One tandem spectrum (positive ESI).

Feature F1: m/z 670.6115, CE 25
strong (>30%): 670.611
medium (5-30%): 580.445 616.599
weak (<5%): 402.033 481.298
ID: Ion formula probably C42H81NNaO3+. Another ion of the same compound would help confirm this. tR 13.4 min.

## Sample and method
Organism: Homo sapiens
Acquired on: Thermo Q Exactive Orbitrap
Material: renal cancer cells
Method: positive ion mode
Genotype: STBD1 knockdown (shSTBD1)
Strain: RCC4
Extract: methanol-chloroform lipid extraction
Medium: DMEM with 10% fetal bovine serum
Dataset: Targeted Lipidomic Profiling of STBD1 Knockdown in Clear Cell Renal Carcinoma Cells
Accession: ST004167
